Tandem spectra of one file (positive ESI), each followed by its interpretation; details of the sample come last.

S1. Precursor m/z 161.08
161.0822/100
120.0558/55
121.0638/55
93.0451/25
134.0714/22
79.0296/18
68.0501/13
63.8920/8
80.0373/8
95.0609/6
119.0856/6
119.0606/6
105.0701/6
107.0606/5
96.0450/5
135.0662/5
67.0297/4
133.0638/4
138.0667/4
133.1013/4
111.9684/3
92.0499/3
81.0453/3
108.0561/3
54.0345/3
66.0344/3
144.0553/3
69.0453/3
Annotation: Fragments with one fitting formula: 108.0561 C5H6N3+, 107.0606 C6H7N2+, 96.0450 C5H6NO+, 95.0609 C5H7N2+, 93.0451 C5H5N2+, 92.0499 C6H6N+, 81.0453 C4H5N2+, 79.0296 C4H3N2+, 66.0344 C4H4N+. Retention 660 s.

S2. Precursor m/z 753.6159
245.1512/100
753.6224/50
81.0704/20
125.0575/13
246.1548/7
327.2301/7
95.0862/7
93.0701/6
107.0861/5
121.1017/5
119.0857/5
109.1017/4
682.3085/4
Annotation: Fragments with one fitting formula: 93.0701 C7H9+, 81.0704 C6H9+. Retention 660 s.

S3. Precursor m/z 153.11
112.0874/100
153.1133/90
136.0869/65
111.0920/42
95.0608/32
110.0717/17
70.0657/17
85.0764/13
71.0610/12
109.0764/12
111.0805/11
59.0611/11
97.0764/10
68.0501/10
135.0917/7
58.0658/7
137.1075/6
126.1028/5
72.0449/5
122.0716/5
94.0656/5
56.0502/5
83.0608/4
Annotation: Fragments with one fitting formula: 85.0764 C4H9N2+, 71.0610 C3H7N2+, 70.0657 C4H8N+. Commonly read as 70.0657 (proline immonium), though other structures fit. Retention 660 s.

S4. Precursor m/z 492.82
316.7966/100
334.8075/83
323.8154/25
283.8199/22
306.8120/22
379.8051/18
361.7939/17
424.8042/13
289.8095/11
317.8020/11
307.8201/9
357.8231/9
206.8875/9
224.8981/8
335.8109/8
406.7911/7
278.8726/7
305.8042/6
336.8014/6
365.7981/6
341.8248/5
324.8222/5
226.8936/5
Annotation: Likely inorganic or metal-containing ion. Confidence 0.80. Retention 659 s.

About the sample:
Source: Euphorbiaceae
Mass spectrometer: Q-Exactive Plus
Preparation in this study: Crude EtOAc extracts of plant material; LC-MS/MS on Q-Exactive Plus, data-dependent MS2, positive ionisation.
Setting: New Caledonia
Extract: ethyl acetate
Method: Q-Exactive Plus, ddMS2, positive mode
Material: plant crude extract
Data set: New Caledonian Euphorbiaceae part2
Repository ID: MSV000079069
